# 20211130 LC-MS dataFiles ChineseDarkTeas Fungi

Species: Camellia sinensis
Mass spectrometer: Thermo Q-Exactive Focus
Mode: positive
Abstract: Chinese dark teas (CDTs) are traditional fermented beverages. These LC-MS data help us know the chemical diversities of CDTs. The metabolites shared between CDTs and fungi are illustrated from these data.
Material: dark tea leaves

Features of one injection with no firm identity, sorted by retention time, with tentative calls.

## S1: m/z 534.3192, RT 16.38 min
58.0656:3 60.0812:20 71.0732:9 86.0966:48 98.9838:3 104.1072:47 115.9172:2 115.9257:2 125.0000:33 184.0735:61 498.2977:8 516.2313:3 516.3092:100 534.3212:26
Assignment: Neutral losses: H2O to 516.3092. Likely the lipid PC 18:2 (C26H48NO8P, [M+H]+). Confidence 0.76.

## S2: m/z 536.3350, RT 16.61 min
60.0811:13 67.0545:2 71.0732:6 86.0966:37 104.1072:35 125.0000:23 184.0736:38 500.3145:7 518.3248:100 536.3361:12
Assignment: Neutral losses: H2O to 518.3248. A weak lead: LPC 18:2;O, C26H50NO8P, [M+H]+. Confidence 0.91.

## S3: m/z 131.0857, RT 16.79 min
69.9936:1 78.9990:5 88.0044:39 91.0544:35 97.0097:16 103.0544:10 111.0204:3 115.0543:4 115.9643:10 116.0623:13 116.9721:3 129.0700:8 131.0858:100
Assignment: Neutral losses: C2H4 to 103.0544. Best ion formula, uncertain: C10H11+.

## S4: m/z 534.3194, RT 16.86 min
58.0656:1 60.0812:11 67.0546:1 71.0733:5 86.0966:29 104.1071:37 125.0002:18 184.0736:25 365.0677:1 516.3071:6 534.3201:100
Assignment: Likely the lipid PC 18:2 (C26H48NO8P, [M+H]+). Confidence 0.75.

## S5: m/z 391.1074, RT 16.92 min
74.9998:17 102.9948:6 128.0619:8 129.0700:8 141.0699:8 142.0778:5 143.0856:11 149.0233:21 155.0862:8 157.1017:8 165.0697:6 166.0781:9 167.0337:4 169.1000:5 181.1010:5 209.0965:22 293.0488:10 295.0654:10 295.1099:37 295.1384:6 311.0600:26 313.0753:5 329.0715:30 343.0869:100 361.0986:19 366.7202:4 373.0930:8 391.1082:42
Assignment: By mass alone: 157.1017 C12H13+, 143.0856 C11H11+, 129.0700 C10H9+. Tentative formulas, best first: C16H25O7P2+ (88% of fragment height). If right, neutral C16H24O7P2, [M+H]+. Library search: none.

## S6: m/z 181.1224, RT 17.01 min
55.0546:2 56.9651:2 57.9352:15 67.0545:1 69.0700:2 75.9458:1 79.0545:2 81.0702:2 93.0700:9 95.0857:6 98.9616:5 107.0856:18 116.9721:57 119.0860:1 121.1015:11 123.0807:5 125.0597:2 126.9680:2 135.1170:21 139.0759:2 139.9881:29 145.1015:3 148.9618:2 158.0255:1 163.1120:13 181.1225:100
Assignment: Neutral losses: H2O to 163.1120, CH2O2 to 135.1170, C2H4O2 to 121.1015. [M+H]+ of C11H16O2, probably Dihydroactinidiolide, CC1(C)CCCC2(C)OC(=O)C=C12.

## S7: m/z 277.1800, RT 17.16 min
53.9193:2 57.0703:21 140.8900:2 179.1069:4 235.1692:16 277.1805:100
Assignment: Neutral losses: C2H2O to 235.1692. Likely formula C17H24O3 ([M+H]+, ion C17H25O3+). Confidence 0.85.

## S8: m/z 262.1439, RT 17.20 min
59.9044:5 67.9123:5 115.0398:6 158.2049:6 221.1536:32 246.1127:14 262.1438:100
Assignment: Best ion formula, uncertain: C15H20NO3+. A better scan would help confirm this.

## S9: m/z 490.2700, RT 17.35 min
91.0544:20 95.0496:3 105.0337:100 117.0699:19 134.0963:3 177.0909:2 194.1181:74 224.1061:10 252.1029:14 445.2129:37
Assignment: Neutral losses: C2H7N to 445.2129. Best ion formula, uncertain: C29H36N3O4+. Confidence 0.80.

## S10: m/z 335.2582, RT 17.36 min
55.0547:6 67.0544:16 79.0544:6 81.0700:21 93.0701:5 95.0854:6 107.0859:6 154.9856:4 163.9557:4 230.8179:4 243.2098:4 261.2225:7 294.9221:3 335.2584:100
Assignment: A weak lead: MG 18:3, C21H36O4, [M+H-H2O]+. Confidence 0.60.

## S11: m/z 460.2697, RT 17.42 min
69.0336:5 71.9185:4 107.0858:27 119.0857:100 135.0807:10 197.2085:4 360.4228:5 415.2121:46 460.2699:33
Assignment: Neutral losses: C2H7N to 415.2121. Best ion formula, uncertain: C26H38NO6+. A better scan would help confirm this. Confidence 0.73.

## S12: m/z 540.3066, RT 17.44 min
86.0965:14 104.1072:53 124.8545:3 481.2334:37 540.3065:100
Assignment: Neutral losses: C3H9N to 481.2334. Likely formula C26H48NO7P ([M+Na]+, ion C26H48NNaO7P+). Likely class: Glycerophospholipids. Confidence 0.98.

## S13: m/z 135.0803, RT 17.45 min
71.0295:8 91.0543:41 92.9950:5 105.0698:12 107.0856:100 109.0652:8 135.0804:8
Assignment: Neutral losses: CO to 107.0856, CH2O to 105.0698. Likely formula C9H10O ([M+H]+, ion C9H11O+). Likely class: Benzene and substituted derivatives. Confidence 0.87.
Chance of each structure for C9H10O [M+H]+: 15% 3,4-Dimethylbenzaldehyde, Cc1ccc(C=O)cc1C; 7% 2,4-Dimethylbenzaldehyde, Cc1ccc(C=O)c(C)c1; 4% 3,5-Dimethylbenzaldehyde, Cc1cc(C)cc(C=O)c1; 74% other

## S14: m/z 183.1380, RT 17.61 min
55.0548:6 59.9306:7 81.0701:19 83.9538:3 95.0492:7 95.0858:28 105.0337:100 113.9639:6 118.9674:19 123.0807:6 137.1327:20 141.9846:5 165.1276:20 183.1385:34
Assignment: Neutral losses: H2O to 165.1276, CH2O2 to 137.1327. Best ion formula, uncertain: C11H19O2+.

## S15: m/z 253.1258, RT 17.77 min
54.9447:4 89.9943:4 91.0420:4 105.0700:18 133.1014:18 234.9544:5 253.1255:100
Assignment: Likely formula C14H20O2S ([M+H]+, ion C14H21O2S+). A better scan would help confirm this. Confidence 0.85.

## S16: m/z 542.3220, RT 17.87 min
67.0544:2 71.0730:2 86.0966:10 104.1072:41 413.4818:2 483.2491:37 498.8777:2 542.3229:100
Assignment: Neutral losses: C3H9N to 483.2491. Likely formula C26H50NO7P ([M+Na]+, ion C26H50NNaO7P+). Likely class: Glycerophospholipids. Confidence 0.94.

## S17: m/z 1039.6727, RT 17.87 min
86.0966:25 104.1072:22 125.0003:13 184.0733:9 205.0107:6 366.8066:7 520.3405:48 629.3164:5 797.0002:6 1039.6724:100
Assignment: Best ion formula, uncertain: C52H101N2O14P2+. Confidence 0.80.

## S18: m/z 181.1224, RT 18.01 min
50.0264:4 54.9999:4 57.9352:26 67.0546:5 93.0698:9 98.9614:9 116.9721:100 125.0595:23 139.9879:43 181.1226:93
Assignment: Neutral losses: C4H8 to 125.0595. Ion formula C11H17O2+; adduct and structure open. A better scan would help confirm this. Some main peaks are unassigned, so the spectrum may be mixed.

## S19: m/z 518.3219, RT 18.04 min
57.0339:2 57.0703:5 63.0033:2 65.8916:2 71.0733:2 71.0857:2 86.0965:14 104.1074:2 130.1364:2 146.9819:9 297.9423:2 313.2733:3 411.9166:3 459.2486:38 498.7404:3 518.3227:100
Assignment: Neutral losses: C3H9N to 459.2486. A weak lead: LPC 16:0, C24H50NO7P, [M+Na]+. Confidence 0.69.
